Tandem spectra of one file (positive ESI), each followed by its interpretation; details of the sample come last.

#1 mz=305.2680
83.0857,656 = C6H11+; 85.1015,265 = C6H13+; 89.0597,155; 90.9767,999; 91.0544,210 = C7H7+; 92.0575,162; 93.0698,169 = C7H9+; 95.0858,143 = C7H11+; 103.0751,181 = C5H11O2+; 117.0913,165 = C6H13O2+ (C11H24O2 lost); 121.1013,151 = C9H13+ (C8H24O4 lost); 125.1325,643 = C9H17+ (C8H20O4 lost); 129.1277,182 = C8H17O+ (C9H20O3 lost); 185.1319,137; 185.1900,490 = C12H25O+ (C5H12O3 lost); 213.2404,261; 259.2007,126; 287.1951,157
Result: Ion formula C17H37O4+; adduct and structure open. This scan alone may not settle the call. Confidence 0.90. Observed at 10.4 min.

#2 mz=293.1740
111.0441,100 = C6H7O2+ (C11H18O2 lost); 111.0804,27; 125.0595,36; 135.0441,27; 139.0387,25; 149.0961,24; 153.0547,140 = C8H9O3+ (C9H16O lost); 163.0390,63 = C9H7O3+ (C8H18O lost); 163.1116,26; 181.0495,371 = C9H9O4+ (C8H16 lost); 181.1214,26; 191.1066,105 = C12H15O2+ (C5H10O2 lost); 195.1016,58 = C11H15O3+ (C6H10O lost); 209.1172,471 = C12H17O3+ (C5H8O lost); 219.1017,103 = C13H15O3+ (C4H10O lost); 237.1122,999 = C13H17O4+ (C4H8 lost); 251.1279,34; 293.1743,520 = precursor
Result: Likely formula C17H24O4 ([M+H]+, ion C17H25O4+). Confidence 0.84. Observed at 10.4 min.

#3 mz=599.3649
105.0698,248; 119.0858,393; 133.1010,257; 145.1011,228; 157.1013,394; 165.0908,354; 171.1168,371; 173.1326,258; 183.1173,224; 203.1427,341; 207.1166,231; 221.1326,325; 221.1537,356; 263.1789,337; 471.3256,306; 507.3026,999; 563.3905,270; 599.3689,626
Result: Small ions: 173.1326 C13H17+, 171.1168 C13H15+, 145.1011 C11H13+, 133.1010 C10H13+, 119.0858 C9H11+, 105.0698 C8H9+. Ranked ion formulas (unconfirmed): C29H51N4O9+ (90% of fragment height); C39H52O3P+ (95% of fragment height). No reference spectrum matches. Observed at 10.5 min.

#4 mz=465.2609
81.0700,67 = C6H9+; 83.0857,180 = C6H11+; 93.0699,34; 95.0855,44 = C7H11+; 97.0649,27; 97.1012,149 = C7H13+; 98.9842,254 = H4O4P+; 107.0856,38; 109.1017,25; 111.1169,37; 121.1011,54 = C9H13+; 129.0542,26; 135.1167,40 = C10H15+; 136.9998,39; 155.0104,505 = C3H8O5P+; 237.2212,83 = C16H29O+; 311.2574,999 = C19H35O3+ (C3H7O5P lost); 447.2494,145 = C22H40O7P+ (H2O lost)
Result: Tentative composition C22H42O8P+. Confidence 0.81. Observed at 10.5 min.

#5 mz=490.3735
86.0966,26; 104.1070,999 = C5H14NO+; 132.1019,215 = C6H14NO2+; 426.1399,58; 490.3738,981 = precursor
Result: Likely LDGCC 16:0, CCCCCCCCCCCCCCCC(=O)OCC(O)COC(OCC[N+](C)(C)C)C(=O)[O-] or a close isomer (C26H51NO7, [M+H]+). Confidence 0.84. Observed at 10.5 min.
Candidates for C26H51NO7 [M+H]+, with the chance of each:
LDGCC 16:0, CCCCCCCCCCCCCCCC(=O)OCC(O)COC(OCC[N+](C)(C)C)C(=O)[O-] (0.84)
other (0.16)

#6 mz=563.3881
105.0699,179 = C8H9+; 119.0856,342 = C9H11+; 133.1012,999 = C10H13+; 143.0854,263 = C11H11+; 145.1012,302 = C11H13+; 157.1013,581; 159.1169,170 = C12H15+; 165.0909,291 = C10H13O2+; 171.1168,384 = C13H15+; 173.1326,509 = C13H17+; 183.1166,174 = C14H15+; 203.1431,266 = C14H19O+; 209.1325,186 = C16H17+; 221.1323,220 = C17H17+; 221.1539,304 = C14H21O2+; 263.1791,213 = C20H23+; 471.3257,738 = C33H43O2+ (C7H8 lost); 563.3888,317 = precursor
Result: Likely formula C40H50O2 ([M+H]+, ion C40H51O2+). Confidence 0.80. Observed at 10.6 min.

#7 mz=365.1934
99.0437,33 = C5H7O2+; 111.0441,242 = C6H7O2+; 129.0546,571 = C6H9O3+; 171.0653,99 = C8H11O4+ (C10H19NaO2 lost); 192.0396,90 = C8H9NaO4+•; 193.0472,83 = C8H10NaO4+ (C10H20O2 lost); 253.0682,151 = C10H14NaO6+ (C8H16 lost); 305.1719,205 = C16H26NaO4+ (C2H4O2 lost); 319.2268,14; 365.1932,999 = precursor
Result: Likely formula C18H30O6 ([M+Na]+, ion C18H30NaO6+). Confidence 0.79. Observed at 10.7 min.

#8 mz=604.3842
87.0441,348 = C4H7O2+; 121.0648,157 = C8H9O+; 163.0754,112 = C10H11O2+; 177.1275,999 = C12H17O+; 207.1017,635 = C12H15O3+; 219.1387,67 = C14H19O2+; 263.1640,645 = C16H23O3+
Result: Likely Cc1cc(CCC(=O)OCCOCCOCCOC(=O)CCc2cc(C)c(O)c(C(C)(C)C)c2)cc(C(C)(C)C)c1O (C34H50O8, [M+NH4]+). Confidence 0.85. Observed at 10.7 min.
Candidates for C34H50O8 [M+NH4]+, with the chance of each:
Cc1cc(CCC(=O)OCCOCCOCCOC(=O)CCc2cc(C)c(O)c(C(C)(C)C)c2)cc(C(C)(C)C)c1O (0.85)
other (0.15)

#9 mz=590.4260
85.1014,240 = C6H13+; 87.0441,147 = C4H7O2+; 89.0598,999; 121.0648,342 = C8H9O+; 131.0701,96 = C6H11O3+; 133.0859,759; 135.0805,62 = C9H11O+; 147.0803,110 = C10H11O+; 149.0963,89 = C10H13O+; 165.0909,186 = C10H13O2+; 177.1124,225; 209.1171,94 = C12H17O3+; 247.2056,290 = C17H27O+; 291.2316,469 = C19H31O2+; 335.2589,87; 447.2578,82 = C22H39O9+ (C9H21N lost); 447.3479,67 = C28H47O4+ (C3H13NO5 lost); 573.4008,180 = C31H57O9+ (NH3 lost)
Result: [M+NH4]+ of C31H56O9; a weak lead is CCCCCCCCCc1ccc(OCCOCCOCCOCCOCCOCCOCCOCCO)cc1 or something close to it. Likely class: Phenol ethers. Confidence 0.52. Observed at 10.7 min.
Candidates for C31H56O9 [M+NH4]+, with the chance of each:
CCCCCCCCCc1ccc(OCCOCCOCCOCCOCCOCCOCCOCCO)cc1 (0.30)
CCCCCCC(C)(C)c1ccc(OCCOCCOCCOCCOCCOCCOCCOCCO)cc1 (0.20)
other (0.50)

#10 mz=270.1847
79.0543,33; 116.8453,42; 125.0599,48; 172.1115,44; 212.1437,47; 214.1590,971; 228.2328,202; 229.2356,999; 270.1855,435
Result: Ion formula C18H24NO+; adduct and structure open. This scan alone may not settle the call. Observed at 10.7 min.

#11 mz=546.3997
85.1013,191 = C6H13+; 87.0441,101 = C4H7O2+; 89.0598,999; 93.0699,26; 121.0648,355 = C8H9O+; 133.0859,703; 135.0803,51 = C9H11O+; 147.0805,113 = C10H11O+; 149.0965,86 = C10H13O+; 163.1116,60 = C11H15O+; 165.0910,204 = C10H13O2+; 177.1124,186; 209.1175,134 = C12H17O3+; 247.2054,294 = C17H27O+; 291.2318,325 = C19H31O2+; 335.2570,91; 403.2330,199 = C20H35O8+ (C9H21N lost); 529.3746,241 = C29H53O8+ (NH3 lost)
Result: [M+NH4]+ of C29H52O8; a weak lead is CCCCCCCCCc1ccc(OCCOCCOCCOCCOCCOCCOCCO)cc1 or something close to it. Confidence 0.52. Observed at 10.7 min.
Candidates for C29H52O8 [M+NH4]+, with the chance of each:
CCCCCCCCCc1ccc(OCCOCCOCCOCCOCCOCCOCCO)cc1 (0.22)
CCCCCCC(C)(C)c1ccc(OCCOCCOCCOCCOCCOCCOCCO)cc1 (0.18)
other (0.60)

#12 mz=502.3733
85.1012,211 = C6H13+; 87.0441,97 = C4H7O2+; 89.0597,999; 93.0698,63 = C7H9+; 121.0648,537 = C8H9O+; 133.0859,680; 135.0801,65 = C9H11O+; 147.0803,118 = C10H11O+; 149.0960,83 = C10H13O+; 163.1112,37; 165.0911,433 = C10H13O2+; 177.1123,218; 209.1171,164 = C12H17O3+; 247.2053,235 = C17H27O+; 291.2312,437; 359.2066,507 = C18H31O7+ (C9H21N lost); 447.3480,62; 485.3472,288 = C27H49O7+ (NH3 lost)
Result: [M+NH4]+ of C27H48O7; a weak lead is CCCCCCCCCc1ccc(OCCOCCOCCOCCOCCOCCO)cc1 or something close to it. Confidence 0.51. Observed at 10.7 min.
Candidates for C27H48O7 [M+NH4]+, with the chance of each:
CCCCCCC(C)(C)c1ccc(OCCOCCOCCOCCOCCOCCO)cc1 (0.21)
CCCCCCCCCc1ccc(OCCOCCOCCOCCOCCOCCO)cc1 (0.14)
other (0.65)

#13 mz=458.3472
85.1013,241 = C6H13+; 89.0598,999; 93.0699,37; 121.0648,856 = C8H9O+; 133.0858,702; 135.0811,58 = C9H11O+; 147.0806,76 = C10H11O+; 149.0958,63 = C10H13O+; 165.0913,492 = C10H13O2+; 177.1120,60; 209.1173,199 = C12H17O3+; 227.1278,51 = C12H19O4+; 247.2059,130 = C17H27O+; 291.2322,181; 315.1802,931 = C16H27O6+ (C9H21N lost); 354.4198,37; 400.1924,36; 441.3204,208 = C25H45O6+ (NH3 lost)
Result: [M+NH4]+ of C25H44O6; a weak lead is CCCCCCCCCc1ccc(OCCOCCOCCOCCOCCO)cc1 or something close to it. Confidence 0.51. Observed at 10.7 min.
Candidates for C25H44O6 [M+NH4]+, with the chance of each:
CCCCCCC(C)(C)c1ccc(OCCOCCOCCOCCOCCO)cc1 (0.28)
CCCCCCCCCc1ccc(OCCOCCOCCOCCOCCO)cc1 (0.14)
other (0.58)

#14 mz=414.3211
85.1014,170 = C6H13+; 89.0598,491; 93.0698,106 = C7H9+; 95.0858,37; 109.1014,36; 121.0648,719 = C8H9O+; 133.0860,266; 147.0805,48 = C10H11O+; 165.0911,489 = C10H13O2+; 177.1128,52; 183.1018,32; 209.1177,149 = C12H17O3+; 271.1540,999 = C14H23O5+ (C9H21N lost); 291.2312,48; 396.4204,101; 397.2939,101 = C23H41O5+ (NH3 lost)
Result: Likely formula C23H40O5 ([M+NH4]+, ion C23H44NO5+). Confidence 1.00. Observed at 10.7 min.
Candidates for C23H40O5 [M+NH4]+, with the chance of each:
CCCCCCC(C)(C)c1ccc(OCCOCCOCCOCCO)cc1 (0.30)
other (0.70)

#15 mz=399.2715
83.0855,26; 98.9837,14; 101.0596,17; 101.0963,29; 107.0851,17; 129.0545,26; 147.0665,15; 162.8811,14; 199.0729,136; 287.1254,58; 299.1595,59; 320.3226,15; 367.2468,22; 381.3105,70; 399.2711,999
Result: Mass differences fit CH4O to 367.2468. Small ions: 147.0665 C7H7N4+, 129.0545 C6H9O3+, 107.0851 C8H11+, 101.0963 C6H13O+, 101.0596 C5H9O2+, 83.0855 C6H11+. No confident formula. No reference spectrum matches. Observed at 10.7 min.

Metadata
Source given for the study: environmental samples
Instrument: Q Exactive
Preparation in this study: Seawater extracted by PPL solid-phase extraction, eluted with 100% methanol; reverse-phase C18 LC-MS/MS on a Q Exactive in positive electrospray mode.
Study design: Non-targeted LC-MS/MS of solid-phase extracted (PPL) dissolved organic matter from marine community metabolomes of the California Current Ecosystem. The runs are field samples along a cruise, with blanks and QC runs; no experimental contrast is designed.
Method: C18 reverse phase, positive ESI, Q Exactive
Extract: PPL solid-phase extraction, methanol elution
Material: seawater dissolved organic matter
Data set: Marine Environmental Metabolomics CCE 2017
